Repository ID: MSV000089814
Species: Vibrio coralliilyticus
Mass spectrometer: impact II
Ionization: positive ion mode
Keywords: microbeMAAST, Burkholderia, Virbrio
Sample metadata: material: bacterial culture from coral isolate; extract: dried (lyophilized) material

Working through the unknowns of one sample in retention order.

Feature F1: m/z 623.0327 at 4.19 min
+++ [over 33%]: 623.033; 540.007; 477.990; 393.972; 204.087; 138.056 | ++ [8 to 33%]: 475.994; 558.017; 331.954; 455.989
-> No annotation.

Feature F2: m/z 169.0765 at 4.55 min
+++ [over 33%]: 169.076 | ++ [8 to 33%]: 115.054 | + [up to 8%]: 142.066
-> [M+H]+ of C11H8N2; best candidate, uncertain: Norharman, c1ccc2c(c1)[nH]c1cnccc12. Class: Indoles and derivatives.
Chance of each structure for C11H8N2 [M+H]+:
  Norharman, c1ccc2c(c1)[nH]c1cnccc12 0.54
  5-Carboline, c1ccc2c(c1)[nH]c1ccncc12 0.04
  not listed 0.42
Peaks:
  m/z 169.076 C11H9N2+ (precursor)
  m/z 142.066 C10H8N+ loss of HCN
  m/z 115.054 C9H7+ loss of C2H2N2

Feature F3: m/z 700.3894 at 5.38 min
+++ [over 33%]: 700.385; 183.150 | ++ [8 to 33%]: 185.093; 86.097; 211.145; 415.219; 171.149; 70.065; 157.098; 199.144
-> Low-mass fragments fit 86.097 C5H12N+, 70.065 C4H8N+. Commonly read as 86.097 (leucine or isoleucine immonium), 70.065 (proline immonium), though other structures fit.

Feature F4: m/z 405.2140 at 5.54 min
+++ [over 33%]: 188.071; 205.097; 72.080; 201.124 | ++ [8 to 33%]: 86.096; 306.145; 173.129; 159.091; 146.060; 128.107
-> Likely CC(C)C(N)C(=O)NC(C(=O)NC(Cc1c[nH]c2ccccc12)C(=O)O)C(C)O or a close isomer (C20H28N4O5, [M+H]+). Class: Polypeptides.
Chance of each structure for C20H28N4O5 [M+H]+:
  CC(C)C(N)C(=O)NC(C(=O)NC(Cc1c[nH]c2ccccc12)C(=O)O)C(C)O 0.72
  not listed 0.28
Peaks:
  m/z 306.145 C15H20N3O4+ loss of C5H9NO
  m/z 205.097 C11H13N2O2+
  m/z 201.124 C9H17N2O3+
  m/z 188.071 C11H10NO2+
  m/z 173.129 C8H17N2O2+
  m/z 159.091 C10H11N2+
  m/z 146.060 C9H8NO+
  m/z 128.107 C7H14NO+
  m/z 86.096 C5H12N+
  m/z 72.080 C4H10N+

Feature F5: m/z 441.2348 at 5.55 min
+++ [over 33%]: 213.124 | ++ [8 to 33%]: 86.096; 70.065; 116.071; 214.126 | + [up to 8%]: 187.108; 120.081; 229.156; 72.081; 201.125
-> C20H33N4O7+; most likely C20H32N4O7 as [M+H]+. No structure assigned.
Chance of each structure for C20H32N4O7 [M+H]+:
  CCC(C)C(NC(=O)C(N)CC(=O)O)C(=O)N1CCCC1C(=O)N1CCCC1C(=O)O (in silico) 0.04
  CC(C)CC(N)C(=O)NC(CC(=O)O)C(=O)N1CCCC1C(=O)N1CCCC1C(=O)O (in silico) 0.03
  CC(C)CC(NC(=O)C(N)CC(=O)O)C(=O)N1CCCC1C(=O)N1CCCC1C(=O)O (in silico) 0.03
  not listed 0.90
Peaks:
  m/z 229.156 C11H21N2O3+
  m/z 213.124 C10H17N2O3+
  m/z 187.108 C8H15N2O3+
  m/z 120.081 C8H10N+
  m/z 116.071 C5H10NO2+
  m/z 86.096 C5H12N+
  m/z 72.081 C4H10N+
  m/z 70.065 C4H8N+

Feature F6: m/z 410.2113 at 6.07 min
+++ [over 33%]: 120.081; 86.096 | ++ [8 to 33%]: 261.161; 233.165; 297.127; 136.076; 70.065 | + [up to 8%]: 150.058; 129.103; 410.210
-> C20H32N3O4S+; most likely C20H31N3O4S as [M+H]+. No structure assigned. Class: Polypeptides.
Chance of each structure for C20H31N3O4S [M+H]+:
  Leu-Phe-Met, CSCCC(NC(=O)C(Cc1ccccc1)NC(=O)C(N)CC(C)C)C(=O)O 0.06
  Ile-Phe-Met, CCC(C)C(N)C(=O)NC(Cc1ccccc1)C(=O)NC(CCSC)C(=O)O 0.06
  not listed 0.88
Peaks:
  m/z 410.210 C20H32N3O4S+ (precursor)
  m/z 297.127 C14H21N2O3S+
  m/z 261.161 C15H21N2O2+
  m/z 233.165 C14H21N2O+
  m/z 150.058 C5H12NO2S+
  m/z 136.076 C8H10NO+
  m/z 129.103 C6H13N2O+
  m/z 120.081 C8H10N+
  m/z 86.096 C5H12N+
  m/z 70.065 C4H8N+

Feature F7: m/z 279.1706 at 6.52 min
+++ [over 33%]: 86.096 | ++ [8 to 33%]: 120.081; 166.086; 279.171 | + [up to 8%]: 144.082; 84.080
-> Tentatively H-Leu-Phe-OH, CC(C)CC(N)C(=O)NC(Cc1ccccc1)C(=O)O or a related isomer (C15H22N2O3, [M+H]+). Class: Carboxylic acids and derivatives.
Chance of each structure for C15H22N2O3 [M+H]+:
  H-Leu-Phe-OH, CC(C)CC(N)C(=O)NC(Cc1ccccc1)C(=O)O 0.53
  H-Ile-Phe, CCC(C)C(N)C(=O)NC(Cc1ccccc1)C(=O)O 0.06
  not listed 0.41
Peaks:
  m/z 279.171 C15H23N2O3+ (precursor)
  m/z 166.086 C9H12NO2+
  m/z 120.081 C8H10N+
  m/z 86.096 C5H12N+
  m/z 84.080 C5H10N+

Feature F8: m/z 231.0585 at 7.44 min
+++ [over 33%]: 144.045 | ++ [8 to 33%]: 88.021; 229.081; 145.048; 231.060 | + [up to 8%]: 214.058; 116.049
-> [M+H]+ of C12H10N2OS; best candidate, uncertain: 3-(4,5-dihydro-1,3-thiazole-2-carbonyl)-1H-indole, O=C(C1=NCCS1)c1c[nH]c2ccccc12. Class: Indoles and derivatives.
Chance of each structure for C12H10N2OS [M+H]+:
  3-(4,5-dihydro-1,3-thiazole-2-carbonyl)-1H-indole, O=C(C1=NCCS1)c1c[nH]c2ccccc12 0.56
  not listed 0.44
Peaks:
  m/z 231.060 C12H11N2OS+ (precursor)
  m/z 144.045 C9H6NO+ loss of C3H5NS
  m/z 116.049 C8H6N+
  m/z 88.021 C3H6NS+

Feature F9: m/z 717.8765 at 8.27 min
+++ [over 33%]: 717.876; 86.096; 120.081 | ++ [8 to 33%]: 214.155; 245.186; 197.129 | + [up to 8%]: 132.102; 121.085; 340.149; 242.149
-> Low-mass fragments fit 120.081 C8H10N+, 86.096 C5H12N+. Commonly read as 120.081 (phenylalanine immonium), 86.096 (leucine or isoleucine immonium), though other structures fit.

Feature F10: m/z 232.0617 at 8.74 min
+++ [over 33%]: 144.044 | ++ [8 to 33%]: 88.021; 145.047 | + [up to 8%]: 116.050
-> [M+H]+ of C12H10N2OS; best candidate, uncertain: 3-(4,5-dihydro-1,3-thiazole-2-carbonyl)-1H-indole, O=C(C1=NCCS1)c1c[nH]c2ccccc12. Class: Indoles and derivatives. What was isolated is the M+1 isotope of that ion.

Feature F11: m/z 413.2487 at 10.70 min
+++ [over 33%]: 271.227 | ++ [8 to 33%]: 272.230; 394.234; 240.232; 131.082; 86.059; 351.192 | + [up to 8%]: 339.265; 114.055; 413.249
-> A weak lead: LPE 13:0, C18H38NO7P, [M+H]+. What was isolated is the M+1 isotope of that ion.

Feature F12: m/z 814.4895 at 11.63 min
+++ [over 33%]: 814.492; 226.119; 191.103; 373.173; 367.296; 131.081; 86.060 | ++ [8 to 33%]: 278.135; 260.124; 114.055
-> Low-mass fragments fit 131.081 C5H11N2O2+, 114.055 C5H8NO2+, 86.060 C4H8NO+.

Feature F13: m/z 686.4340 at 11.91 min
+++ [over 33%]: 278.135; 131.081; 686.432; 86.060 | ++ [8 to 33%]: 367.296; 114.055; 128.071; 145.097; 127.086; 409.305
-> Low-mass fragments fit 131.081 C5H11N2O2+, 114.055 C5H8NO2+, 86.060 C4H8NO+.

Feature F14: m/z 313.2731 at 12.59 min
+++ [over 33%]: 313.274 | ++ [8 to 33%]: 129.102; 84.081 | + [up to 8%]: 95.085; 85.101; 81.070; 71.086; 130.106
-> Low-mass fragments fit 95.085 C7H11+, 85.101 C6H13+, 84.081 C5H10N+, 81.070 C6H9+, 71.086 C5H11+. Commonly read as 84.081 (lysine or pipecolate immonium), though other structures fit.

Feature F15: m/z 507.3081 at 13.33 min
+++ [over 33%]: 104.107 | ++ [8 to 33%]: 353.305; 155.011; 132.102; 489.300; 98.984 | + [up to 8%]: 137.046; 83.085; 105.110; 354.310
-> Ion formula C25H48O8P+; adduct and structure open. This ion alone may not settle the call.
